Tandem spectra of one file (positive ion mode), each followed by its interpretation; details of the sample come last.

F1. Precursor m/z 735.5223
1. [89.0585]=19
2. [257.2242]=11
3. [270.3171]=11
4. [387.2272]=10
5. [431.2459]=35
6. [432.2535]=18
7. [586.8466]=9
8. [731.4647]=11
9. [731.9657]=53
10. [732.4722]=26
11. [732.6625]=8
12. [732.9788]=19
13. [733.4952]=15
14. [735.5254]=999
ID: Not annotated. Retention 6.8 min.

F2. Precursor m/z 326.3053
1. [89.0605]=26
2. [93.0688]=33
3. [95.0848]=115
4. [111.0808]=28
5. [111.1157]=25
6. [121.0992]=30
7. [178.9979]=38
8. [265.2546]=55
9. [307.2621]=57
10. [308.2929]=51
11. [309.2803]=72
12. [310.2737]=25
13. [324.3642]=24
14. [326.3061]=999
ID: Composition C20H40NO2+; not identified further. Retention 6.8 min.

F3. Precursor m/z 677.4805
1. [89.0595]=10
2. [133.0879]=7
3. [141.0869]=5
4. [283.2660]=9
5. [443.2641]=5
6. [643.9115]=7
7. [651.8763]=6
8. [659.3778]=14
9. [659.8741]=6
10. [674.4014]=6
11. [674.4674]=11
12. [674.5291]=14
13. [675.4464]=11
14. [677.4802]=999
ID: Tentative composition C34H70NaO11+. Another ion of the same compound would help confirm this. Retention 6.8 min.

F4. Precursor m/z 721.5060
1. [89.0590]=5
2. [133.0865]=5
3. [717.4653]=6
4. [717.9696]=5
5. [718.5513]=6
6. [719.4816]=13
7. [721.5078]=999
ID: Tentative composition C36H74NaO12+. Another ion of the same compound would help confirm this. Retention 6.9 min.

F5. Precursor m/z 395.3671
1. [81.0689]=90 (C6H9+)
2. [95.0858]=50 (C7H11+)
3. [97.1011]=31 (C7H13+)
4. [111.1163]=35 (C8H15+)
5. [131.0838]=38
6. [133.1005]=103 (C10H13+)
7. [145.1005]=136 (C11H13+)
8. [147.1158]=79 (C11H15+)
9. [159.1159]=125 (C12H15+)
10. [173.1306]=50
11. [241.1967]=39
12. [255.2117]=34
13. [275.2720]=38 (C20H35+)
14. [395.3671]=999 (C29H47+ precursor)
ID: Tentative composition C29H47+. Class: Steroids and steroid derivatives. Estimated probability 0.88. Retention 6.9 min.
Ranked candidates: Ikshusterol, CCC(CCC(C)C1CCC2C3C(O)C=C4CC(O)CCC4(C)C3CCC12C)C(C)C as [M+H-2H2O]+, p=19% | Stigmast-4-ene-3,6-diol, CCC(CCC(C)C1CCC2C3CC(O)C4=CC(O)CCC4(C)C3CCC12C)C(C)C as [M+H-2H2O]+, p=4% | CCC(CCC(C)C1CCC2C3C=CC4=CC=CCC4(C)C3CCC12C)C(C)C as [M+H]+, p=4% | none of these, p=73%

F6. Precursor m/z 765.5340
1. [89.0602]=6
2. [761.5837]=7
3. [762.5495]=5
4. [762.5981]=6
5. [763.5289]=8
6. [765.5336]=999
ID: Tentative composition C38H78NaO13+. Another ion of the same compound would help confirm this. Retention 6.9 min.

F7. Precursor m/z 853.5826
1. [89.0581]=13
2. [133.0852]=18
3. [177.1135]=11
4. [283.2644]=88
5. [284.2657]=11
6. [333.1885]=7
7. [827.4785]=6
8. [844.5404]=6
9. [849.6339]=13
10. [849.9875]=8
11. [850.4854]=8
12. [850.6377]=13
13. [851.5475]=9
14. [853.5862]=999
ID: Tentative composition C42H86NaO15+. Another ion of the same compound would help confirm this. Retention 7.0 min.

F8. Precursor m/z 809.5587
1. [89.0585]=16 (C4H9O2+)
2. [133.0854]=25 (C6H13O3+)
3. [221.1402]=7
4. [283.2627]=98 (C18H35O2+)
5. [284.2647]=18
6. [307.2638]=7
7. [679.3729]=6
8. [805.6119]=16
9. [806.4503]=7
10. [806.5526]=10
11. [806.6060]=9
12. [807.0500]=10
13. [807.5063]=26
14. [809.5601]=999 (C40H82NaO14+ precursor)
ID: Likely formula C40H82O14 ([M+Na]+, ion C40H82NaO14+). Another ion of the same compound would help confirm this. Estimated probability 0.72. Retention 7.0 min.

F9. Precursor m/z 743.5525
1. [89.0580]=203
2. [133.0856]=341 (C6H13O3+)
3. [177.1120]=320 (C8H17O4+)
4. [221.1380]=110 (C10H21O5+)
5. [243.1499]=81
6. [265.1638]=99 (C12H25O6+)
7. [283.2625]=999 (C18H35O2+)
8. [284.2649]=231
9. [285.2775]=135 (C18H37O2+)
10. [309.1913]=66 (C14H29O7+)
11. [483.3778]=57
12. [709.4221]=99
13. [710.4212]=69
14. [743.5535]=360 (C38H79O13+ precursor)
ID: Tentative composition C38H79O13+. Estimated probability 0.72. Retention 7.0 min.
Ranked candidates for C38H78O13 [M+H]+: CCCCCCCCCCCCCCOCCOCCOCCOCCOCCOCCOCCOCCOCCOCCOCCOCCO, p=39% | none of these, p=61%

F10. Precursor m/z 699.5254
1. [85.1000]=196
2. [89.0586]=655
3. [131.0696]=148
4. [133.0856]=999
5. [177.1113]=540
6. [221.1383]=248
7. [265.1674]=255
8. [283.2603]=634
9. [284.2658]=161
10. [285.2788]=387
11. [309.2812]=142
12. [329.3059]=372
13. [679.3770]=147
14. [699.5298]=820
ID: Fragments with one fitting formula: 133.0856 C6H13O3+. Commonly read as 133.0856 (polyethylene glycol unit), though other structures fit. Retention 7.0 min.

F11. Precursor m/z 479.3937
1. [85.1002]=277 (C6H13+)
2. [89.0592]=999
3. [99.1164]=118 (C7H15+)
4. [127.1481]=234 (C9H19+)
5. [131.1084]=124
6. [133.0846]=528
7. [169.1904]=176
8. [177.1130]=298
9. [183.2070]=190
10. [271.2621]=414 (C17H35O2+)
11. [283.1733]=614 (C12H27O7+)
12. [283.2658]=138
13. [315.2911]=167
14. [479.3965]=224 (C26H55O7+ precursor)
ID: Likely formula C26H54O7 ([M+H]+, ion C26H55O7+). A better scan would help confirm this. Estimated probability 0.74. Retention 7.0 min.
Ranked candidates for C26H54O7 [M+H]+: 3,6,9,12,15,18-Hexaoxadotriacontan-1-ol, CCCCCCCCCCCCCCOCCOCCOCCOCCOCCOCCO, p=28% | CCCCCCCCCCOCCOCCOCCOCCOCCOCCCCCCO, p=3% | none of these, p=69%

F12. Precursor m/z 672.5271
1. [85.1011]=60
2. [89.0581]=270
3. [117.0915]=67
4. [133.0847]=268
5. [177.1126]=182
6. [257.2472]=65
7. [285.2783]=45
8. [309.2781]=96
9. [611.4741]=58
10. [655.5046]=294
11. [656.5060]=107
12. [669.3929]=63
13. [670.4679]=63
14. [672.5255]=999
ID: Tentative composition C34H74NO11+. A better scan would help confirm this. Retention 7.0 min.

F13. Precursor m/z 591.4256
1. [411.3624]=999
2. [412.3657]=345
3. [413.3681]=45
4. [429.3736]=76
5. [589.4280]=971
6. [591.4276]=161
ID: Likely formula C35H58O7 ([M+H]+, ion C35H59O7+). Retention 7.0 min.

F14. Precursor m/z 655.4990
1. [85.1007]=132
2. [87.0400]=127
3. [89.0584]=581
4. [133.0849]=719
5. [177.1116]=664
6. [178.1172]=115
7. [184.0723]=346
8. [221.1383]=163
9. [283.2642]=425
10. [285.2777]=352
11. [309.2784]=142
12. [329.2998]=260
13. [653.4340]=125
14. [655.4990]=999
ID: Fragments with one fitting formula: 85.1007 C6H13+. Retention 7.0 min.

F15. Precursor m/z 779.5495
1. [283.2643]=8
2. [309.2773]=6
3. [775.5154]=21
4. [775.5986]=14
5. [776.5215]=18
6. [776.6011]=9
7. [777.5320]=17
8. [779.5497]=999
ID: Tentative composition C39H80NaO13+. Another ion of the same compound would help confirm this. Retention 7.1 min.

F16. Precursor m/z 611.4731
1. [85.1014]=96 (C6H13+)
2. [87.0434]=132 (C4H7O2+)
3. [89.0588]=741 (C4H9O2+)
4. [133.0848]=879 (C6H13O3+)
5. [177.1129]=543
6. [221.1373]=109 (C10H21O5+)
7. [265.1657]=123
8. [285.2803]=254
9. [309.2791]=226 (C20H37O2+)
10. [329.3074]=193
11. [371.2292]=152
12. [415.2534]=226 (C18H39O10+)
13. [416.2550]=105
14. [611.4724]=999 (C32H67O10+ precursor)
ID: [M+H]+ of C32H66O10; a weak lead is CCCCCCCCCCCCCCOCCOCCOCCOCCOCCOCCOCCOCCOCCO or something close to it. Class: Organooxygen compounds. Estimated probability 0.70. Retention 7.1 min.
Ranked candidates for C32H66O10 [M+H]+: CCCCCCCCCCCCCCOCCOCCOCCOCCOCCOCCOCCOCCOCCO, p=70% | none of these, p=30%

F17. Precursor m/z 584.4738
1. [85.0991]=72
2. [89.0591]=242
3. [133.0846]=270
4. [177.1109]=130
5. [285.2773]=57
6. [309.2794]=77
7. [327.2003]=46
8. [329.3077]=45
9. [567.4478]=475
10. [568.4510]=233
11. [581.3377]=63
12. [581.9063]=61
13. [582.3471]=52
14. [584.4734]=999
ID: Tentative composition C30H66NO9+. A better scan would help confirm this. Retention 7.1 min.

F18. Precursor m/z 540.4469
1. [89.0592]=303
2. [133.0859]=420
3. [177.1113]=152
4. [221.1413]=108
5. [309.2787]=93
6. [327.2004]=126 (C14H31O8+)
7. [479.3896]=94
8. [523.4200]=999 (C28H59O8+ (loss of NH3))
9. [524.4188]=196
10. [525.4307]=66
11. [537.3322]=71
12. [538.3198]=85
13. [538.8326]=90
14. [540.4460]=949 (C28H62NO8+ precursor)
ID: Likely formula C28H58O8 ([M+NH4]+, ion C28H62NO8+). Class: Organooxygen compounds. Estimated probability 0.89. Retention 7.1 min.
Ranked candidates for C28H58O8 [M+NH4]+: CCCCCCCCCCCCCCOCCOCCOCCOCCOCCOCCOCCO, p=52% | none of these, p=48%

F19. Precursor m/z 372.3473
1. [88.0743]=254
2. [106.0856]=863 (C4H12NO2+)
3. [107.0884]=41
4. [311.2942]=219 (C20H39O2+ (loss of C2H7NO))
5. [312.3008]=41
6. [354.3372]=71 (C22H44NO2+ (loss of H2O))
7. [370.2977]=95
8. [372.3474]=999 (C22H46NO3+ precursor)
ID: [M+H]+ of C22H45NO3; probably N,N-bis(2-hydroxyethyl)octadecanamide, CCCCCCCCCCCCCCCCCC(=O)N(CCO)CCO or a near isomer. Class: Fatty Acyls. Estimated probability 0.77. Retention 7.1 min.
Ranked candidates for C22H45NO3 [M+H]+: N,N-bis(2-hydroxyethyl)octadecanamide, CCCCCCCCCCCCCCCCCC(=O)N(CCO)CCO, p=77% | none of these, p=23%

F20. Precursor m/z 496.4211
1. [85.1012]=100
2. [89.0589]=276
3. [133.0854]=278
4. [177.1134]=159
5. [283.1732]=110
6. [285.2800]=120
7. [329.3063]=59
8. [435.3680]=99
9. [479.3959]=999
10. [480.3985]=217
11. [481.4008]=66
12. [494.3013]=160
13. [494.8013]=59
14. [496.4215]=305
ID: Tentative composition C26H58NO7+. A better scan would help confirm this. Retention 7.1 min.

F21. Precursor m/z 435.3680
1. [85.1005]=177 (C6H13+)
2. [89.0588]=761
3. [99.1157]=77 (C7H15+)
4. [113.1325]=66 (C8H17+)
5. [127.1468]=130 (C9H19+)
6. [133.0846]=564
7. [177.1125]=283
8. [195.1206]=90
9. [197.2260]=76 (C14H29+)
10. [239.1483]=395 (C10H23O6+)
11. [240.1543]=51
12. [285.2762]=148
13. [329.3018]=56
14. [435.3687]=999 (C24H51O6+ precursor)
ID: Likely formula C24H50O6 ([M+H]+, ion C24H51O6+). A better scan would help confirm this. Estimated probability 0.81. Retention 7.1 min.
Ranked candidates for C24H50O6 [M+H]+: CCCCCCCCCCCCCCOCCOCCOCCOCCOCCO, p=31% | CCCCCCCCOCCOCCOCCOCCOCCOCCCCCC, p=14% | none of these, p=55%

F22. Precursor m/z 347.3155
1. [85.0996]=310
2. [89.0588]=999
3. [90.0596]=93
4. [99.1151]=229
5. [107.0694]=147 (C4H11O3+)
6. [133.0856]=344
7. [151.0954]=730 (C6H15O4+)
8. [152.1002]=168
9. [175.1463]=80
10. [183.2139]=72
11. [197.2312]=118
12. [293.0663]=85
13. [345.2166]=101
14. [347.3161]=83 (C20H43O4+ precursor)
ID: Likely formula C20H42O4 ([M+H]+, ion C20H43O4+). A better scan would help confirm this. Estimated probability 0.85. Retention 7.2 min.
Ranked candidates for C20H42O4 [M+H]+: 2-[2-(2-tetradecoxyethoxy)ethoxy]ethanol, CCCCCCCCCCCCCCOCCOCCOCCO, p=34% | 2-[2-(2-tetradecan-5-yloxyethoxy)ethoxy]ethanol, CCCCCCCCCC(CCCC)OCCOCCOCCO, p=3% | none of these, p=63%

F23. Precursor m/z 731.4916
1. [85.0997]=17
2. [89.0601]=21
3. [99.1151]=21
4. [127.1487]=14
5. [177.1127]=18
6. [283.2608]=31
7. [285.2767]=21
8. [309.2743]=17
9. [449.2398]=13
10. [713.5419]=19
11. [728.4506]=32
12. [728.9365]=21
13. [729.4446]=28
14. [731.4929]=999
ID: Fragments with one fitting formula: 89.0601 C4H9O2+. Commonly read as 89.0601 (polyethylene glycol unit), though other structures fit. Retention 7.2 min.

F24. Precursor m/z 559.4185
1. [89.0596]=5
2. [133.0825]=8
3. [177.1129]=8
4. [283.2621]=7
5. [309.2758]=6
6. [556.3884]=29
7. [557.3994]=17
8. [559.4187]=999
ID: Tentative composition C29H60NaO8+. A better scan would help confirm this. Retention 7.2 min.

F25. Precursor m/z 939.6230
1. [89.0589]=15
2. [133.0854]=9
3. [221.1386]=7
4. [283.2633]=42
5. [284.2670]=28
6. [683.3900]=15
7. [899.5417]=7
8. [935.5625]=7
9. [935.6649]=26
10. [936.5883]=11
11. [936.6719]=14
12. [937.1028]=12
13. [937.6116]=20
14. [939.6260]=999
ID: Fragments with one fitting formula: 133.0854 C6H13O3+, 89.0589 C4H9O2+. Commonly read as 133.0854 (polyethylene glycol unit), 89.0589 (polyethylene glycol unit), though other structures fit. Retention 7.2 min.

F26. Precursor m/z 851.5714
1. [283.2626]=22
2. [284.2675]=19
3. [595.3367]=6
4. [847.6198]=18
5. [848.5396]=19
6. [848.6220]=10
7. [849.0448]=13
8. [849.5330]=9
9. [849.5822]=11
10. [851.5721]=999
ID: Tentative composition C42H84NaO15+. Another ion of the same compound would help confirm this. Retention 7.3 min.

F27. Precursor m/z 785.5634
1. [89.0594]=69 (C4H9O2+)
2. [133.0865]=61 (C6H13O3+)
3. [177.1108]=59 (C8H17O4+)
4. [265.1627]=36
5. [283.2635]=999 (C18H35O2+)
6. [284.2662]=280
7. [415.3402]=30
8. [781.4875]=39
9. [781.5529]=78
10. [782.5040]=152
11. [783.0084]=124
12. [783.5048]=74
13. [784.0081]=44
14. [785.5637]=214 (C40H81O14+ precursor)
ID: Tentative composition C40H81O14+. Another ion of the same compound would help confirm this. Estimated probability 0.57. Retention 7.3 min.

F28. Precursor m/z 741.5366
1. [89.0583]=73
2. [133.0848]=58 (C6H13O3+)
3. [177.1112]=41 (C8H17O4+)
4. [221.1398]=36
5. [283.2632]=999 (C18H35O2+)
6. [284.2667]=217
7. [309.2780]=41 (C20H37O2+)
8. [738.5401]=30
9. [741.5362]=143 (C38H77O13+ precursor)
ID: [M+H]+ of C38H76O13; a weak lead is CCCCCCCCCCCCCCCC(=O)OCCOCCOCCOCCOCCOCCOCCOCCOCCOCCOCCO or something close to it. A better scan would help confirm this. Estimated probability 0.61. Retention 7.3 min.
Ranked candidates for C38H76O13 [M+H]+: CCCCCCCCCCCCCCCC(=O)OCCOCCOCCOCCOCCOCCOCCOCCOCCOCCOCCO, p=61% | none of these, p=39%

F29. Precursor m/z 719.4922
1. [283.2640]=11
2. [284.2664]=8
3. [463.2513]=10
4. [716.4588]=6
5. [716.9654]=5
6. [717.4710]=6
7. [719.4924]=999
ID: Tentative composition C36H72NaO12+. A better scan would help confirm this. Retention 7.3 min.
